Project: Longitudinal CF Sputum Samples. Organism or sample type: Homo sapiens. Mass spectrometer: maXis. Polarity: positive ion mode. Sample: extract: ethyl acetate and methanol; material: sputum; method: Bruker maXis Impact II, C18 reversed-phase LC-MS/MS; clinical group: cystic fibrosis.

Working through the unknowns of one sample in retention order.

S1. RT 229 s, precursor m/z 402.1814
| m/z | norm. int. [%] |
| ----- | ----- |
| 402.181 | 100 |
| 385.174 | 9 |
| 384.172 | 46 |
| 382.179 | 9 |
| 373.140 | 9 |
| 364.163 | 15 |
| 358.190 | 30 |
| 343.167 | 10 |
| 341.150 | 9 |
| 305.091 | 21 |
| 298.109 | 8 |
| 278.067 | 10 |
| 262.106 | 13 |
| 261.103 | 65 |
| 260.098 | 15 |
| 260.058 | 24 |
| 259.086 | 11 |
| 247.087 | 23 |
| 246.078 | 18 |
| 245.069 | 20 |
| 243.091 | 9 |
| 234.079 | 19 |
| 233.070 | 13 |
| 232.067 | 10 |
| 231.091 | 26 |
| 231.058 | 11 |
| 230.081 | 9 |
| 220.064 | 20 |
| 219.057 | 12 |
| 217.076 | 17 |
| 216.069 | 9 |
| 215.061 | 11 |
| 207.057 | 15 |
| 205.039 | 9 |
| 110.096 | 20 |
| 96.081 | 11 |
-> Tentatively moxifloxacin, COc1c(N2CC3CCCNC3C2)c(F)cc2c(=O)c(C(=O)O)cn(C3CC3)c12 (C21H24FN3O4, [M+H]+). Class: Quinolines and derivatives. (p = 0.66).
Chance of each structure for C21H24FN3O4 [M+H]+: 0.66 moxifloxacin, COc1c(N2CC3CCCNC3C2)c(F)cc2c(=O)c(C(=O)O)cn(C3CC3)c12; 0.05 COc1c(N2CCC(=CCN)CC2)c(F)cc2c(=O)c(C(=O)O)cn(C3CC3)c12; 0.04 COc1c(N2CCC3CC(N)C3C2)c(F)cc2c(=O)c(C(=O)O)cn(C3CC3)c12; 0.04 COc1c(N2CC3C(N)CC3(C)C2)c(F)cc2c(=O)c(C(=O)O)cn(C3CC3)c12; 0.03 COc1cc2c(=O)c(C(=O)O)cn(C3CC3)c2c(F)c1N1CC2CCCNC2C1; 0.18 other
Peak assignments: m/z 402.181 C21H25FN3O4+ precursor; m/z 373.140 C19H20FN3O4+•; m/z 358.190 C20H25FN3O2+; m/z 341.150 C19H20FN3O2+•; m/z 305.091 C15H14FN2O4+; m/z 278.067 C13H11FN2O4+•; m/z 261.103 C14H14FN2O2+; m/z 260.098 C19H13F+•; m/z 260.058 C13H9FN2O3+•; m/z 259.086 C14H12FN2O2+; m/z 247.087 C13H12FN2O2+; m/z 246.078 C13H11FN2O2+•; m/z 243.091 C14H12FN2O+; m/z 234.079 C12H11FN2O2+•; m/z 233.070 C12H10FN2O2+; m/z 231.091 C13H12FN2O+; m/z 230.081 C10H13FNO4+; m/z 220.064 C11H9FN2O2+•; m/z 216.069 C12H9FN2O+•; m/z 215.061 C12H8FN2O+; m/z 205.039 C10H6FN2O2+; m/z 110.096 C7H12N+

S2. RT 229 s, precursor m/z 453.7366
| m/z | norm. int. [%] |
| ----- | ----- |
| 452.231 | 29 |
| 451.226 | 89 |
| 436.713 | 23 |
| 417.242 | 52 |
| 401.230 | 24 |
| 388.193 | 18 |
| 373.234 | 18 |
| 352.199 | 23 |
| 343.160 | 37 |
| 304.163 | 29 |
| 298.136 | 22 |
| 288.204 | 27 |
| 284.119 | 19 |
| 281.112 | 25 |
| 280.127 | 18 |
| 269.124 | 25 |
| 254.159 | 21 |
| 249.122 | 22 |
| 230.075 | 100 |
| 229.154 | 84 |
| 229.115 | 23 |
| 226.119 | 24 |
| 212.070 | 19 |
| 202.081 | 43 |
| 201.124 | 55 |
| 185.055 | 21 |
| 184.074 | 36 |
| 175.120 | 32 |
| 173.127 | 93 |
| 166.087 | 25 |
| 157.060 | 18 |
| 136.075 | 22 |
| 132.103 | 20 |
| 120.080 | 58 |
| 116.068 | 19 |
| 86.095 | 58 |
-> Fragments with one fitting formula: 157.060 C6H9N2O3+, 136.075 C8H10NO+, 120.080 C8H10N+, 86.095 C5H12N+. Often a marker: 136.075 (tyrosine immonium), 120.080 (phenylalanine immonium); isomers are possible.

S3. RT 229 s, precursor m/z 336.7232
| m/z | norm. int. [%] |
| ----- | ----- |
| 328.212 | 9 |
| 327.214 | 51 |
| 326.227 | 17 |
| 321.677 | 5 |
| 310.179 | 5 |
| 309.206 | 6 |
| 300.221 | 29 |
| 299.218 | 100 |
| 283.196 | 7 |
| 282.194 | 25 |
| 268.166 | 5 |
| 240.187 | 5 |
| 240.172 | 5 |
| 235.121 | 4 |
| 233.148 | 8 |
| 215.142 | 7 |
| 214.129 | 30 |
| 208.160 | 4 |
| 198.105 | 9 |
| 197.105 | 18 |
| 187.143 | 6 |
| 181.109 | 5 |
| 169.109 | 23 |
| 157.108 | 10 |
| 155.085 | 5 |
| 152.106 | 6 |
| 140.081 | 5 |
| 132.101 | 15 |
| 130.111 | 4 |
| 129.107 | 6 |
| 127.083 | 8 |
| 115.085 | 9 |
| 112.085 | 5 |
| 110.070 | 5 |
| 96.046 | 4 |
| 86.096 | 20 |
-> Fragments with one fitting formula: 132.101 C6H14NO2+, 86.096 C5H12N+. Often a marker: 86.096 (leucine or isoleucine immonium); isomers are possible.

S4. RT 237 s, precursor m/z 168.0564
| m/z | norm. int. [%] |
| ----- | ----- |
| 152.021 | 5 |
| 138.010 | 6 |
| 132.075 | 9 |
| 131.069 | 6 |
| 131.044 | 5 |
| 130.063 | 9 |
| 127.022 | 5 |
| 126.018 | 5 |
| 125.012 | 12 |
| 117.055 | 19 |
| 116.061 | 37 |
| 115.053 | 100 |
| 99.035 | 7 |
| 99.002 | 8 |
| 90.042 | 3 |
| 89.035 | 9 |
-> Ion formula probably C9H11ClN+. This scan alone may not settle the call. Some main peaks are unassigned, so the spectrum may be mixed.

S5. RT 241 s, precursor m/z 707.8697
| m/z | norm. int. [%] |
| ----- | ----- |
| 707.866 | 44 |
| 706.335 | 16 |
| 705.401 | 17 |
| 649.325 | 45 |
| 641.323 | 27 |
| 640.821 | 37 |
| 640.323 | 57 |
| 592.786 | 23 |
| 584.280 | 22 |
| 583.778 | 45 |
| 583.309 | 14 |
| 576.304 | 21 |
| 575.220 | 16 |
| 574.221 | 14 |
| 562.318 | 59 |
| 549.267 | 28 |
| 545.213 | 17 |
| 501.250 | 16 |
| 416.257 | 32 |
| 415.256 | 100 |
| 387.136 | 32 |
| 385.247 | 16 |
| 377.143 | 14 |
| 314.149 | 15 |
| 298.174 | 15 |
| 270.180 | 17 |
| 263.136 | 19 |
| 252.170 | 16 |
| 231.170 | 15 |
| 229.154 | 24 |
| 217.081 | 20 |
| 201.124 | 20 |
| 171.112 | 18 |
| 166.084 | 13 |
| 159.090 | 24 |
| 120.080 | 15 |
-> Fragments with one fitting formula: 171.112 C8H15N2O2+, 120.080 C8H10N+. Often a marker: 120.080 (phenylalanine immonium); isomers are possible.

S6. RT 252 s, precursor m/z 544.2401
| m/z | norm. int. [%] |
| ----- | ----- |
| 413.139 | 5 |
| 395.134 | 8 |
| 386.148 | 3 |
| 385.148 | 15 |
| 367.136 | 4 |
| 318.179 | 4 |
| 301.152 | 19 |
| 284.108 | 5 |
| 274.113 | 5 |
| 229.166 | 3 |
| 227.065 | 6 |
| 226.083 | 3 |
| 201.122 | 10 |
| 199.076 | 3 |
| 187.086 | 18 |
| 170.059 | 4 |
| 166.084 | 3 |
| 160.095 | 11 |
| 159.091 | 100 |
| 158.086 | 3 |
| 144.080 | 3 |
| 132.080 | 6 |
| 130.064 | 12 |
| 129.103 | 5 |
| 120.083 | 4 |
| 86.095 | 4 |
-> C26H34N5O8+; most likely C26H33N5O8 as [M+H]+. No structure assigned. (p = 0.74).
Peak assignments: m/z 385.148 C19H21N4O5+; m/z 318.179 C17H24N3O3+; m/z 301.152 C17H21N2O3+; m/z 284.108 C8H18N3O8+; m/z 274.113 C9H16N5O5+; m/z 227.065 C9H11N2O5+; m/z 201.122 C9H17N2O3+; m/z 187.086 C11H11N2O+; m/z 170.059 C11H8NO+; m/z 159.091 C10H11N2+; m/z 132.080 C9H10N+; m/z 130.064 C9H8N+

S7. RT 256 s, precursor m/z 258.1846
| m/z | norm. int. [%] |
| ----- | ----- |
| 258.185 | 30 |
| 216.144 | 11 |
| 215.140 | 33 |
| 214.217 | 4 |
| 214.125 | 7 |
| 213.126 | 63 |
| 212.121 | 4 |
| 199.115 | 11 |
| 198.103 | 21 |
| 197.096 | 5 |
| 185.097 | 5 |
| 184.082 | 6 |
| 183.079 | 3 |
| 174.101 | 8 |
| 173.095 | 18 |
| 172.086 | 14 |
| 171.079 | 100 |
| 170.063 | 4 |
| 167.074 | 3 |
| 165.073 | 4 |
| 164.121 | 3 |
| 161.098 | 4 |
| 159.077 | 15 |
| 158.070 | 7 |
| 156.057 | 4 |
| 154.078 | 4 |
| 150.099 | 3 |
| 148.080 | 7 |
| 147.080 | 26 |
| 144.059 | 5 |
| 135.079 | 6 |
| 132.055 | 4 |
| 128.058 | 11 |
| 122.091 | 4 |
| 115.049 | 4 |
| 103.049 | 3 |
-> Ion formula C17H24NO+; adduct and structure open. This scan alone may not settle the call. (p = 0.98).
Peak assignments: m/z 258.185 C17H24NO+ precursor; m/z 213.126 C15H17O+; m/z 198.103 C14H14O+•; m/z 173.095 C12H13O+; m/z 171.079 C12H11O+; m/z 147.080 C10H11O+; m/z 135.079 C9H11O+

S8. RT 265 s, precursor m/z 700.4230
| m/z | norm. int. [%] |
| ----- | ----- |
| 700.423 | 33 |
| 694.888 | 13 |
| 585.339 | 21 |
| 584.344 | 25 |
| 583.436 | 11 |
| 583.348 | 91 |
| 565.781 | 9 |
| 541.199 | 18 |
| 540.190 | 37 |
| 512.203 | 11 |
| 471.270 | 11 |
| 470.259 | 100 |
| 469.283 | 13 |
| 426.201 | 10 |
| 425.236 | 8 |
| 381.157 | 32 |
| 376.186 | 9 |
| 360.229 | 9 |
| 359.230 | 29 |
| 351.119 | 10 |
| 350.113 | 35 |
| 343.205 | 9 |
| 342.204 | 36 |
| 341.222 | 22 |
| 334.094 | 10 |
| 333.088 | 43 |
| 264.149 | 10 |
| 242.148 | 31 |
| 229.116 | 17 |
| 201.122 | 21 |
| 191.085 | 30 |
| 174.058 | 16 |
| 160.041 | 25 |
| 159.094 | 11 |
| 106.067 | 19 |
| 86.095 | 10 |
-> C32H58N7O10+; most likely C32H57N7O10 as [M+H]+. No structure assigned. Class: Carboxylic acids and derivatives. This scan alone may not settle the call. (p = 0.89).
Peak assignments: m/z 700.423 C32H58N7O10+ precursor; m/z 585.339 C30H45N6O6+; m/z 584.344 C31H46N5O6+; m/z 583.436 C29H57N7O5+•; m/z 470.259 C21H36N5O7+; m/z 469.283 C19H41N4O9+; m/z 359.230 C21H31N2O3+; m/z 350.113 C20H12N7+; m/z 342.204 C21H28NO3+; m/z 341.222 C21H29N2O2+; m/z 264.149 C17H18N3+; m/z 242.148 C11H20N3O3+; m/z 229.116 C8H15N5O3+•; m/z 201.122 C9H17N2O3+; m/z 191.085 C15H11+; m/z 86.095 C5H12N+

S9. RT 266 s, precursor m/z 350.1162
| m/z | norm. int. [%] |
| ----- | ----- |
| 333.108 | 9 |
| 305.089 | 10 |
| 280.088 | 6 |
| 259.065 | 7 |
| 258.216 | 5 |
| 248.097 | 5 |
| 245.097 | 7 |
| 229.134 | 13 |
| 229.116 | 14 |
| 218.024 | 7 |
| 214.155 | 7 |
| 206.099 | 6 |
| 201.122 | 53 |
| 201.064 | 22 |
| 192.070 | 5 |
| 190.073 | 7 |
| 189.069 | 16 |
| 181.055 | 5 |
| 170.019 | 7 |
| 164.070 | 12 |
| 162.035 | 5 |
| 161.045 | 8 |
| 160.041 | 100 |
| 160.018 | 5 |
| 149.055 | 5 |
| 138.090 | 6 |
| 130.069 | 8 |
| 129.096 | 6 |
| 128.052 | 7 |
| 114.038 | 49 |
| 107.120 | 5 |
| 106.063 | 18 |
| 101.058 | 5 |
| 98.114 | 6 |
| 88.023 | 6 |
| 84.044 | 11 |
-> [M+H]+ of C16H19N3O4S; a weak lead is Ampicillin, CC1(C)SC2C(NC(=O)C(N)c3ccccc3)C(=O)N2C1C(=O)O or something close to it. Class: Lactams. (p = 0.56).
Chance of each structure for C16H19N3O4S [M+H]+: 0.56 Ampicillin, CC1(C)SC2C(NC(=O)C(N)c3ccccc3)C(=O)N2C1C(=O)O; 0.06 Penicillin T, CC1(C)SC2C(NC(=O)Cc3ccc(N)cc3)C(=O)N2C1C(=O)O; 0.38 other
Peak assignments: m/z 229.116 C10H17N2O4+; m/z 206.099 C12H16NS+; m/z 201.064 C11H9N2O2+; m/z 189.069 C15H9+; m/z 170.019 C5H4N3O4+; m/z 164.070 C9H10NO2+; m/z 162.035 C9H8NS+; m/z 160.041 C6H10NO2S+; m/z 149.055 C4H9N2O4+; m/z 138.090 C8H12NO+; m/z 128.052 C6H10NS+; m/z 84.044 C4H6NO+

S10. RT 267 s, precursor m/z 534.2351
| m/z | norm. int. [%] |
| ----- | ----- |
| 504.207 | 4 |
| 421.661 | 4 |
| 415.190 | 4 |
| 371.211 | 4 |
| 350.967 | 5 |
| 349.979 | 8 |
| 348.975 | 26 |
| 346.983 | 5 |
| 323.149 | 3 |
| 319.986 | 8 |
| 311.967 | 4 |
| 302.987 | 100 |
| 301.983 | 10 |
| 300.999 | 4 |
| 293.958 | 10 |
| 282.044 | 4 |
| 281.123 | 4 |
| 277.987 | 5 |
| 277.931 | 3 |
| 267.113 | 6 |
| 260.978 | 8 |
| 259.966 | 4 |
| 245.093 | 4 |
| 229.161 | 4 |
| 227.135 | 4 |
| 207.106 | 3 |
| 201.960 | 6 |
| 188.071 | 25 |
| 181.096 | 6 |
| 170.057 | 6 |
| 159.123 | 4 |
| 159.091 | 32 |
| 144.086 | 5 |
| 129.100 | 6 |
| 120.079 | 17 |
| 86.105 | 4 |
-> Ion formula C28H32N5O6+; adduct and structure open. This scan alone may not settle the call. Some main peaks are unassigned, so the spectrum may be mixed.

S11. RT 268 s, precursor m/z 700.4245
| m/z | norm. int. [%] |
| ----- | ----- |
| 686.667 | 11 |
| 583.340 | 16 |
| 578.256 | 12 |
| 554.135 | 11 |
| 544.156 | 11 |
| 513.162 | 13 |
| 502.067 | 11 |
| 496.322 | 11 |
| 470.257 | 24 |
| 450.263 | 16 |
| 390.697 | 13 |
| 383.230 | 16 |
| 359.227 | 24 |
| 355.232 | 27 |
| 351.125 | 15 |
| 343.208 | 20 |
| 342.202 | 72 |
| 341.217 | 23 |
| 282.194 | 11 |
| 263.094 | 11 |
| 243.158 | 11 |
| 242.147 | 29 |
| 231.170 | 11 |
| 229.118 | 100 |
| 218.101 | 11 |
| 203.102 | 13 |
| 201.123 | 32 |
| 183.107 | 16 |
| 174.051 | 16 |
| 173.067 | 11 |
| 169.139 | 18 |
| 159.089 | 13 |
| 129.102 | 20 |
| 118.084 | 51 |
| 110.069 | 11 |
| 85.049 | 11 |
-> Ion formula C32H58N7O10+; adduct and structure open. This scan alone may not settle the call. (p = 0.92).
Peak assignments: m/z 583.340 C27H47N6O8+; m/z 470.257 C21H36N5O7+; m/z 450.263 C17H36N7O7+; m/z 383.230 C23H31N2O3+; m/z 359.227 C16H31N4O5+; m/z 342.202 C17H24N7O+; m/z 341.217 C16H29N4O4+; m/z 282.194 C18H24N3+; m/z 242.147 C9H18N6O2+•; m/z 201.123 C9H17N2O3+; m/z 129.102 C6H13N2O+

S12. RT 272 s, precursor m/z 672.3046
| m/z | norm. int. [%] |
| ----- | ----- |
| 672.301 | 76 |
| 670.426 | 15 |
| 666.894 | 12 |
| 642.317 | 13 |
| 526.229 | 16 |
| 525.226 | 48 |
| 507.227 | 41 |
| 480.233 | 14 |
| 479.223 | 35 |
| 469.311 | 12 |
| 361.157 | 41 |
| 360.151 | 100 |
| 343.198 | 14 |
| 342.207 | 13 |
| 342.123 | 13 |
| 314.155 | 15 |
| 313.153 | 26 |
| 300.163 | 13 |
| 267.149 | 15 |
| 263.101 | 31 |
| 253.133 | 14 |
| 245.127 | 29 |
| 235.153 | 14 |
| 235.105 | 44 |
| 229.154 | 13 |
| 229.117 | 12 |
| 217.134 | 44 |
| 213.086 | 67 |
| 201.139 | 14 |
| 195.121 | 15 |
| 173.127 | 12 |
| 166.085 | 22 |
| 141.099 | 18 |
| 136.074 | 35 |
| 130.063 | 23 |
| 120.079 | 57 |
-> Ion formula probably C33H46N5O8S+. (p = 0.57).
Peak assignments: m/z 672.301 C33H46N5O8S+ precursor; m/z 469.311 C30H45O2S+; m/z 343.198 C12H31N4O5S+; m/z 342.207 C18H32NO3S+; m/z 263.101 C13H15N2O4+; m/z 245.127 C14H17N2O2+; m/z 235.153 C11H23O5+; m/z 229.154 C11H21N2O3+; m/z 229.117 C10H17N2O4+; m/z 213.086 C9H13N2O4+; m/z 195.121 C8H19O5+; m/z 173.127 C8H17N2O2+; m/z 166.085 C9H12NO2+; m/z 136.074 C8H10NO+; m/z 130.063 C9H8N+; m/z 120.079 C8H10N+

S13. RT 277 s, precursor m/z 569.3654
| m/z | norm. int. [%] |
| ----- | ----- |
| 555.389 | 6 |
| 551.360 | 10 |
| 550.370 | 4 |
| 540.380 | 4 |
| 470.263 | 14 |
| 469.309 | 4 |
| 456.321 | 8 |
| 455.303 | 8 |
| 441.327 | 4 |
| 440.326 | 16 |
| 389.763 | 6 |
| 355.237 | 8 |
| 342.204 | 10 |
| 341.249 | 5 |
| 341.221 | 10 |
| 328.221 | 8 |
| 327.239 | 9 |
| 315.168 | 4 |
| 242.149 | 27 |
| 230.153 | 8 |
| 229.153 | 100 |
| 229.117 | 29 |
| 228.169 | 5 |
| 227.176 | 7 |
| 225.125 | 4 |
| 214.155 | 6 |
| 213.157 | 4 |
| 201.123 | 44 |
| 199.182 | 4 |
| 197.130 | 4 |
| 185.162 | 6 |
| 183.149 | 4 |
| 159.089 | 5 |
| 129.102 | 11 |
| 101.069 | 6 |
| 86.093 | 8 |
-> Ion formula probably C27H49N6O7+. This scan alone may not settle the call. (p = 0.80).
Peak assignments: m/z 469.309 C22H41N6O5+; m/z 341.249 C12H33N6O5+; m/z 328.221 C16H30N3O4+; m/z 242.149 C11H20N3O3+; m/z 230.153 C15H20NO+; m/z 229.153 C11H21N2O3+; m/z 229.117 C10H17N2O4+; m/z 228.169 C11H22N3O2+; m/z 225.125 C16H17O+; m/z 201.123 C9H17N2O3+; m/z 129.102 C6H13N2O+

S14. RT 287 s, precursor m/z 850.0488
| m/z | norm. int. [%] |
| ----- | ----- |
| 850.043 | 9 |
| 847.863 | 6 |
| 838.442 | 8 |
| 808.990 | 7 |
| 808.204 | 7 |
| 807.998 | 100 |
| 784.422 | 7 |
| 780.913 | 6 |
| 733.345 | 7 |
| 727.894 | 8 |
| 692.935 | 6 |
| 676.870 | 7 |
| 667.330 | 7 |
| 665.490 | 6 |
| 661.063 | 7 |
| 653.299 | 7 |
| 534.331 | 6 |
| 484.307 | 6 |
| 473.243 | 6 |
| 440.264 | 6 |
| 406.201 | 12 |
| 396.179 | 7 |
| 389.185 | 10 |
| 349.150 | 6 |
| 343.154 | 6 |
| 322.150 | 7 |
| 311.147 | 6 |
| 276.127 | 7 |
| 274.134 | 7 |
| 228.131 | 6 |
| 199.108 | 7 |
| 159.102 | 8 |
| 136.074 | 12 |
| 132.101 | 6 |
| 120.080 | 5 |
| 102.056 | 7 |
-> Losses from the precursor: C3H6 to 807.998. Fragments with one fitting formula: 132.101 C6H14NO2+, 120.080 C8H10N+.

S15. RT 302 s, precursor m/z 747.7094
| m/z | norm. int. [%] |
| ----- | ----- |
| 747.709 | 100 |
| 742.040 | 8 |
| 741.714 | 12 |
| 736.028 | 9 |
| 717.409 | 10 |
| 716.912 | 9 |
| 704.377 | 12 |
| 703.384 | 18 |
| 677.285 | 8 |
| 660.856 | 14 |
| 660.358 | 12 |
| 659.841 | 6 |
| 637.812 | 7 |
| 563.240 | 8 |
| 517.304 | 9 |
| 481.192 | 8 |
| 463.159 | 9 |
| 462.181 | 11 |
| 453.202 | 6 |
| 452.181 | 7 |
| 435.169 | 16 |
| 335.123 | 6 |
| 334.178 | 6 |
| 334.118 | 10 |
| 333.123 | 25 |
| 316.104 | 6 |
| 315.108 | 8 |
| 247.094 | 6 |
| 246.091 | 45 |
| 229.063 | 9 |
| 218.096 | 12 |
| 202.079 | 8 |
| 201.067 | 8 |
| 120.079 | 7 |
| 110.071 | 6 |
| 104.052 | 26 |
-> Fragments with one fitting formula: 110.071 C5H8N3+.

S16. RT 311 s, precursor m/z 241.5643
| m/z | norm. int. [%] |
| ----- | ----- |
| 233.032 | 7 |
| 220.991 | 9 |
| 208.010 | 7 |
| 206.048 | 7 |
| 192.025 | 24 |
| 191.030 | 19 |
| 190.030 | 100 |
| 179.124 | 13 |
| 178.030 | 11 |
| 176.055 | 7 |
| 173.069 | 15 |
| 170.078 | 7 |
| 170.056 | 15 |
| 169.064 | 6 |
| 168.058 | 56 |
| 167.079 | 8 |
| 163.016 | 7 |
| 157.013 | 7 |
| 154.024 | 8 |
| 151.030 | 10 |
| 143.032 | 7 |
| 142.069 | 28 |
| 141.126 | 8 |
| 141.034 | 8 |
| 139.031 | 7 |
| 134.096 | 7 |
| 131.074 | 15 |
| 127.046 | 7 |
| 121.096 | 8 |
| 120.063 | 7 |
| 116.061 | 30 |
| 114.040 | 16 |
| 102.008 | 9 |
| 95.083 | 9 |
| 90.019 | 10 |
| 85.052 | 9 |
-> Unassigned.
